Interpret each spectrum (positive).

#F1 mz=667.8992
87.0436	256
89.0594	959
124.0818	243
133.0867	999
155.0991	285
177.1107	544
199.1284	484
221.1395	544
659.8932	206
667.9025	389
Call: By mass alone: 89.0594 C4H9O2+, 87.0436 C4H7O2+. Commonly read as 89.0594 (polyethylene glycol unit), though other structures fit. No confident formula. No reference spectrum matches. RT 3.7 min.

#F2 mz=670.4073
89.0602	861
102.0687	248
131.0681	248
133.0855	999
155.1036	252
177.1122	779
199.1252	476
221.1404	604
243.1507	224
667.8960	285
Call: By mass alone: 89.0602 C4H9O2+. Commonly read as 89.0602 (polyethylene glycol unit), though other structures fit. No confident formula. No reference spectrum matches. RT 3.7 min.

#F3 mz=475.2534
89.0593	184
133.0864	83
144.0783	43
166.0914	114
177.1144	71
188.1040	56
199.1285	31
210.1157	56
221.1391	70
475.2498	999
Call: By mass alone: 89.0593 C4H9O2+. Commonly read as 89.0593 (polyethylene glycol unit), though other structures fit. No confident formula. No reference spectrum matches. RT 3.7 min.

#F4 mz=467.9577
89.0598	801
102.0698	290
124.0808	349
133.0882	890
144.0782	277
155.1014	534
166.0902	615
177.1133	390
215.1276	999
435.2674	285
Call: By mass alone: 89.0598 C4H9O2+. Commonly read as 89.0598 (polyethylene glycol unit), though other structures fit. No confident formula. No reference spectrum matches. RT 3.7 min.

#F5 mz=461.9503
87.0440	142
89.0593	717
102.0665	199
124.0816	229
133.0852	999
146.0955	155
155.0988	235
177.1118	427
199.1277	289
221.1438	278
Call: By mass alone: 146.0955 C10H12N+, 89.0593 C4H9O2+, 87.0440 C4H7O2+. Commonly read as 89.0593 (polyethylene glycol unit), though other structures fit. No confident formula. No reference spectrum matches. RT 3.8 min.

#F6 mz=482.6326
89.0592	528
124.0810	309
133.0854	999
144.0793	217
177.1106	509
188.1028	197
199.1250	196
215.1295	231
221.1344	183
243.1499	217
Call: By mass alone: 89.0592 C4H9O2+. Commonly read as 89.0592 (polyethylene glycol unit), though other structures fit. No confident formula. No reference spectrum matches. RT 3.8 min.

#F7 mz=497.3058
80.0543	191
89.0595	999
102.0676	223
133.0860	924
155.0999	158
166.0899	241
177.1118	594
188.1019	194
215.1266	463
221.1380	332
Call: By mass alone: 89.0595 C4H9O2+. Commonly read as 89.0595 (polyethylene glycol unit), though other structures fit. No confident formula. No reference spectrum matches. RT 3.8 min.

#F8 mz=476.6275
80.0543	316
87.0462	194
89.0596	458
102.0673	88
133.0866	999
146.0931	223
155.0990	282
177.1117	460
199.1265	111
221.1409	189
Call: By mass alone: 89.0596 C4H9O2+. Commonly read as 89.0596 (polyethylene glycol unit), though other structures fit. No confident formula. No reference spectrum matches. RT 3.8 min.

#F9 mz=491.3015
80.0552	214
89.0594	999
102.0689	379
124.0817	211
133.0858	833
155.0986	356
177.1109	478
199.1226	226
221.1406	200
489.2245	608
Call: Ion formula probably C28H43O7+. A better scan would help confirm this. RT 3.8 min.

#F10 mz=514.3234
89.0594	815 "C4H9O2+"
124.0805	309
133.0861	999
155.1001	222
166.0937	210
177.1131	400
215.1286	938 "C11H19O4+"
221.1365	196 "C10H21O5+"
479.2852	193 "C23H43O10+ loss of H2O + NH3"
514.3188	416 "precursor"
Call: C23H48NO11+; most likely C23H44O11 as [M+NH4]+. No structure assigned. Estimated probability 0.89. RT 3.8 min.
Structure candidates for C23H44O11 [M+NH4]+, most likely first: O=C(O)CCCCCCCC(=O)OCCOCCOCCOCCOCCOCCOCCO (in silico), p=18%; not listed, p=82%

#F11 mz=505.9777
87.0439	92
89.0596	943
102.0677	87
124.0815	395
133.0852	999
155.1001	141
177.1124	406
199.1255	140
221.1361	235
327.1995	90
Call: By mass alone: 89.0596 C4H9O2+, 87.0439 C4H7O2+. Commonly read as 89.0596 (polyethylene glycol unit), though other structures fit. No confident formula. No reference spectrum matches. RT 3.8 min.

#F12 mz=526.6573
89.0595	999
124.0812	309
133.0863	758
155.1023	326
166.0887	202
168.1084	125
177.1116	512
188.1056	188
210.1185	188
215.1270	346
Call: By mass alone: 89.0595 C4H9O2+. Commonly read as 89.0595 (polyethylene glycol unit), though other structures fit. No confident formula. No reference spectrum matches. RT 3.8 min.

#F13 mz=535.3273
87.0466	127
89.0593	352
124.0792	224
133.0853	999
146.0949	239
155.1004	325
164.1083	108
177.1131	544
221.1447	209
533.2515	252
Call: Ion formula probably C30H47O8+. A better scan would help confirm this. RT 3.9 min.

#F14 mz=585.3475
89.0592	155 "C4H9O2+"
133.0852	318
177.1158	95
197.1179	74 "C11H17O3+"
215.1284	999 "C11H19O4+"
216.1315	164
259.1590	200
303.1849	105
567.3411	263
585.3487	140 "precursor"
Call: C27H53O13+; most likely C27H52O13 as [M+H]+. No structure assigned. A better scan would help confirm this. Estimated probability 0.70. RT 3.9 min.
Structure candidates for C27H52O13 [M+H]+, most likely first: C#CCOCCOCCOCCOCCOCCOCCOCCOCCOCCOCCOCCOCCO, p=24%; not listed, p=76%

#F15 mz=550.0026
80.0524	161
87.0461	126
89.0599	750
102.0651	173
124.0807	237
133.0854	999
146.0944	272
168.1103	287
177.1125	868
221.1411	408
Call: By mass alone: 102.0651 C3H8N3O+, 89.0599 C4H9O2+. Commonly read as 89.0599 (polyethylene glycol unit), though other structures fit. No confident formula. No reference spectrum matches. RT 3.9 min.

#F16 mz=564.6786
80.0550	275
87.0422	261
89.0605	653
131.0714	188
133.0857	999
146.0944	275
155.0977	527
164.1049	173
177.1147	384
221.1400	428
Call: By mass alone: 89.0605 C4H9O2+. Commonly read as 89.0605 (polyethylene glycol unit), though other structures fit. No confident formula. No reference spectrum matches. RT 3.9 min.

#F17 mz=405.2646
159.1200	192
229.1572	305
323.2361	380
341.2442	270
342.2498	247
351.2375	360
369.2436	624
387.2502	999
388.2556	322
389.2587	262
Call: The ion is C24H37O5+. A better scan would help confirm this. RT 4.0 min.

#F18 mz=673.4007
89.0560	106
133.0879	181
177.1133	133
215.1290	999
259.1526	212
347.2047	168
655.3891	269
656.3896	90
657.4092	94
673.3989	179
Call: Ion formula probably C31H61O15+. A better scan would help confirm this. RT 4.0 min.

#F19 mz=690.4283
133.0856	87
215.1281	999 "C11H19O4+"
216.1325	108
259.1576	88
303.1821	46
347.2068	157 "C17H31O7+"
602.0274	46
655.3881	153 "C31H59O14+ loss of H2O + NH3"
673.3959	80 "C31H61O15+ loss of NH3"
690.4233	663 "precursor"
Call: Ion formula probably C31H64NO15+. This ion alone may not settle the call. Estimated probability 0.72. RT 4.0 min.

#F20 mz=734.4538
89.0589	149 "C4H9O2+"
133.0874	168
215.1279	896 "C11H19O4+"
216.1343	137
259.1573	119 "C16H21NO2+•"
303.1791	158 "C15H27O6+"
617.3954	71
699.4093	109
717.4142	94
734.4514	999 "precursor"
Call: C33H68NO16+; most likely C33H64O16 as [M+NH4]+. No structure assigned. A better scan would help confirm this. Estimated probability 0.88. RT 4.0 min.
Structure candidates for C33H64O16 [M+NH4]+, most likely first: O=C(O)CCCCCCCC(=O)OCCOCCOCCOCCOCCOCCOCCOCCOCCOCCOCCOCCO (in silico), p=16%; not listed, p=84%

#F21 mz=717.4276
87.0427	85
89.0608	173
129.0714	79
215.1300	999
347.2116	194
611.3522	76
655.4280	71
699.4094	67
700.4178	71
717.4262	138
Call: The ion is C33H65O16+. A better scan would help confirm this. Much of the strong signal is not assigned to this ion. RT 4.0 min.

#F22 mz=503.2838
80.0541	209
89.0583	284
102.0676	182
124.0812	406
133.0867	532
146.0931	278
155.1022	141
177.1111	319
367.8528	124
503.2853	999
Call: Ion formula probably C23H44NaO10+. This ion alone may not settle the call. RT 4.0 min.

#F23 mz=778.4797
89.0597	256 "C4H9O2+"
133.0869	87
178.8537	69
215.1296	999 "C14H17NO+•"
241.1402	113
259.1497	104
303.1809	102 "C15H27O6+"
347.2065	138 "C17H31O7+"
427.2557	54
778.4796	659 "precursor"
Call: The ion is C35H72NO17+. A better scan would help confirm this. Estimated probability 0.96. RT 4.0 min.

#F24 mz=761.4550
89.0604	144 "C4H9O2+"
177.1195	79
215.1275	999 "C11H19O4+"
259.1476	207 "C20H19+"
302.1781	79
432.9445	88
680.4249	130
737.9434	121
743.4386	93 "C35H67O16+ loss of H2O"
761.4445	100 "precursor"
Call: C35H69O17+; most likely C35H68O17 as [M+H]+. No structure assigned. A better scan would help confirm this. Estimated probability 0.86. RT 4.0 min.
Structure candidates for C35H68O17 [M+H]+, most likely first: O=C(O)CCCCCCCC(=O)OCCOCCOCCOCCOCCOCCOCCOCCOCCOCCOCCOCCOCCO (in silico), p=15%; not listed, p=85%

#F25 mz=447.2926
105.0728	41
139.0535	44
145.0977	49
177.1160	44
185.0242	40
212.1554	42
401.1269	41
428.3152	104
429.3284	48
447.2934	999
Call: Ion formula probably C21H44NaO8+. This ion alone may not settle the call. RT 4.1 min.

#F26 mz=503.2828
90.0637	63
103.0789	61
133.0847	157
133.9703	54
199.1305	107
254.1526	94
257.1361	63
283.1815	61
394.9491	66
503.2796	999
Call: Ion formula probably C23H44NaO10+. This ion alone may not settle the call. RT 4.1 min.

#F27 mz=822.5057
89.0595	140 "C4H9O2+"
133.0884	140
168.1131	75
215.1282	780 "C11H19O4+"
259.1485	91 "C20H19+"
391.2271	133 "C26H31O3+"
418.2682	79 "C25H38O5+•"
711.2194	80
805.4908	91
822.5068	999 "precursor"
Call: C37H76NO18+; most likely C37H72O18 as [M+NH4]+. No structure assigned. A better scan would help confirm this. Estimated probability 0.83. RT 4.1 min.
Structure candidates for C37H72O18 [M+NH4]+, most likely first: O=C(O)CCCCCCCC(=O)OCCOCCOCCOCCOCCOCCOCCOCCOCCOCCOCCOCCOCCOCCO (in silico), p=16%; not listed, p=84%

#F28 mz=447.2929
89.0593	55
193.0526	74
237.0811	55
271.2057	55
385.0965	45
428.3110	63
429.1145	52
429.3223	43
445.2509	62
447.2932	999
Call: The ion is C21H44NaO8+. This ion alone may not settle the call. RT 4.1 min.

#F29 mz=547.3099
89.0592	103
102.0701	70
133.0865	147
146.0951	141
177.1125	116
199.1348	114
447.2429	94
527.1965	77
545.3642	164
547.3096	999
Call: Ion formula probably C27H47O11+. A better scan would help confirm this. RT 4.1 min.

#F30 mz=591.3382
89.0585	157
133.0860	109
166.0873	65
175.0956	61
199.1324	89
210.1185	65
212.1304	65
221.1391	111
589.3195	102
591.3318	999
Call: Ion formula probably C29H51O12+. A better scan would help confirm this. RT 4.1 min.

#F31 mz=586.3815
80.0538	175
89.0602	454 "C4H9O2+"
102.0679	220
124.0811	153
133.0853	266
134.0913	168
177.1147	434 "C11H15NO+•"
199.1334	999 "C11H19O3+"
221.1382	153 "C10H21O5+"
558.0109	252
Call: Ion formula probably C27H56NO12+. A better scan would help confirm this. Estimated probability 0.78. RT 4.1 min.

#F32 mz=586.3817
89.0608	497
102.0677	295
124.0831	240
133.0856	816
177.1095	530
199.1329	999 "C11H19O3+"
221.1414	511 "C13H19NO2+•"
465.2315	233
551.3444	485 "C27H51O11+ loss of H2O + NH3"
586.3785	961 "precursor"
Call: Ion formula probably C27H56NO12+. A better scan would help confirm this. Estimated probability 0.76. RT 4.1 min.

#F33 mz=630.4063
133.0869	360
199.1328	999 "C11H19O3+"
200.1374	183
221.1412	140 "C13H19NO2+•"
347.1630	113
351.9661	115
538.0157	105
595.3590	113
627.0556	105
630.4124	398
Call: C29H60NO13+; most likely C29H56O13 as [M+NH4]+. No structure assigned. A better scan would help confirm this. Estimated probability 0.78. RT 4.2 min.

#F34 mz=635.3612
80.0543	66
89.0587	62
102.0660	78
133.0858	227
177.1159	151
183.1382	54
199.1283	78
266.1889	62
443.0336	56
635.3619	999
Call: Ion formula probably C29H56NaO13+. This ion alone may not settle the call. RT 4.2 min.

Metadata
Sample origin: Homo sapiens
Acquired on: maXis
Study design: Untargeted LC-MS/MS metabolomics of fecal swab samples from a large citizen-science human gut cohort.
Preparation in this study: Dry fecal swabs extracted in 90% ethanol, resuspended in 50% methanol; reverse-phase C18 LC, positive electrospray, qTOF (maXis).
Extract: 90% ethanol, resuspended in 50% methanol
Clinical group: unhealthy (not otherwise specified)
Material: feces
Title: AmericanGut3K dataset
Keywords: Fecal
